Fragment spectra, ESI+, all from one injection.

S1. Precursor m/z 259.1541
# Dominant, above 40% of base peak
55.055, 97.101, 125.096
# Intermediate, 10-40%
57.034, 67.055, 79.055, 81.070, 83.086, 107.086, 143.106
Low-mass fragments fit 125.096 C8H13O+, 107.086 C8H11+, 97.101 C7H13+, 83.086 C6H11+, 81.070 C6H9+, 79.055 C6H7+, 67.055 C5H7+, 57.034 C3H5O+, 55.055 C4H7+. Formula: undetermined. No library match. RT 3.0 min.

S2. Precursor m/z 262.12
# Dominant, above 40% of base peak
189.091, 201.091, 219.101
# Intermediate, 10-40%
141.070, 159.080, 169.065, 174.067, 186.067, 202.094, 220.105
Reads as calcium adduct ion (CaC9H22N2O4+). (p = 0.58). RT 2.9 min.

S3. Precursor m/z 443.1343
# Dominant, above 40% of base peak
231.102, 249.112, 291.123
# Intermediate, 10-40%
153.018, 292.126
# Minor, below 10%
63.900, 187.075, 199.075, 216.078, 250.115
Formula: undetermined. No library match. RT 2.9 min.

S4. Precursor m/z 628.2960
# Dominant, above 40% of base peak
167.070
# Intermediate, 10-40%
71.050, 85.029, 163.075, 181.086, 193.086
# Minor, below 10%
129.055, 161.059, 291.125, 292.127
Low-mass fragments fit 129.055 C6H9O3+, 85.029 C4H5O2+, 71.050 C4H7O+. Formula: undetermined. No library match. RT 2.8 min.

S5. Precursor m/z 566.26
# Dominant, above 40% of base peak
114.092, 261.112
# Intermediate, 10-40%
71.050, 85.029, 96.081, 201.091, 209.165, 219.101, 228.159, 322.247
Low-mass fragments fit 114.092 C6H12NO+, 96.081 C6H10N+, 85.029 C4H5O2+, 71.050 C4H7O+. Formula: undetermined. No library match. RT 2.9 min.

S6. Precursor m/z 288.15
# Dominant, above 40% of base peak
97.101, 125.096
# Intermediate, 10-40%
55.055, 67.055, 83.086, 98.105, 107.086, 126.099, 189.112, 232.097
Low-mass fragments fit 107.086 C8H11+, 97.101 C7H13+, 83.086 C6H11+, 67.055 C5H7+, 55.055 C4H7+. Formula: undetermined. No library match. RT 2.9 min.

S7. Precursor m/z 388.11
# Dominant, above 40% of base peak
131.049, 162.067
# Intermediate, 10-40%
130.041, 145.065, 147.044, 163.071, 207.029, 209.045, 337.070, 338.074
Likely Cleomiscosin A, COc1cc(C2Oc3c(OC)cc4ccc(=O)oc4c3OC2CO)ccc1O or a close isomer (C20H18O8, [M+H]+). The selected precursor is its M+1 isotope peak. (p = 0.73). RT 2.9 min.

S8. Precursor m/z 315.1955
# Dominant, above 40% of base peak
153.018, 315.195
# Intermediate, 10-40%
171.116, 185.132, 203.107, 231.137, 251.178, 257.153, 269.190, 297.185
Formula: undetermined. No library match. RT 3.0 min.

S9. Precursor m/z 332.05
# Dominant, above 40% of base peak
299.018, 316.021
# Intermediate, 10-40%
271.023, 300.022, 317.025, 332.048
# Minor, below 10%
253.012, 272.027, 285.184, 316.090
Tentative composition C16H11O8+. The selected precursor is its M+1 isotope peak. (p = 0.52). RT 2.9 min.

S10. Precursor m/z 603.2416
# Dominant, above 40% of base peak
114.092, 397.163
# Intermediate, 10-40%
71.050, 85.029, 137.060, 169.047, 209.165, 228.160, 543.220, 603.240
Low-mass fragments fit 114.092 C6H12NO+, 85.029 C4H5O2+, 71.050 C4H7O+. Formula: undetermined. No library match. RT 2.9 min.

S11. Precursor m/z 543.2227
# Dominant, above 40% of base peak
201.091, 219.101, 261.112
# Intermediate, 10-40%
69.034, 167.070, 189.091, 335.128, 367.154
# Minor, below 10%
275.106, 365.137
Low-mass fragments fit 69.034 C4H5O+. Formula: undetermined. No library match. RT 2.8 min.

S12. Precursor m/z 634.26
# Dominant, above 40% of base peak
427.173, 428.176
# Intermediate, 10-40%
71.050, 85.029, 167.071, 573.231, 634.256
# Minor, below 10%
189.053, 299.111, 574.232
Low-mass fragments fit 85.029 C4H5O2+, 71.050 C4H7O+. Formula: undetermined. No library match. RT 2.8 min.

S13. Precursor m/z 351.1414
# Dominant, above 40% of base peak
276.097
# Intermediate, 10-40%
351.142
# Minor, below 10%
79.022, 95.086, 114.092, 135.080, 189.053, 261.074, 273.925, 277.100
Low-mass fragments fit 114.092 C6H12NO+. Formula: undetermined. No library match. RT 2.9 min.

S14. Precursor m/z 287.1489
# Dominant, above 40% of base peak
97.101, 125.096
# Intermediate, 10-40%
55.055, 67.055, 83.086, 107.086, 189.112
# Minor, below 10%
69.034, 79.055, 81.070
Low-mass fragments fit 125.096 C8H13O+, 107.086 C8H11+, 97.101 C7H13+, 83.086 C6H11+, 81.070 C6H9+, 79.055 C6H7+, 69.034 C4H5O+, 67.055 C5H7+, 55.055 C4H7+. Formula: undetermined. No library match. RT 2.9 min.

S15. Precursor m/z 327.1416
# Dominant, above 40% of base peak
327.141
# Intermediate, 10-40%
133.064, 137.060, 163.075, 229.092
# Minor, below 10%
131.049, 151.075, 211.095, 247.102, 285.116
Formula: undetermined. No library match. RT 2.9 min.

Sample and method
Species: Euphorbiaceae
MS platform: Q-Exactive Plus
Preparation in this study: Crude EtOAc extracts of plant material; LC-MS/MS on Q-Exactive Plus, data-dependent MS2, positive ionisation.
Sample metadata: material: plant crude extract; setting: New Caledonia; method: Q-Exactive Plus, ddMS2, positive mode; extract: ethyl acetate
Dataset: New Caledonian Euphorbiaceae part2
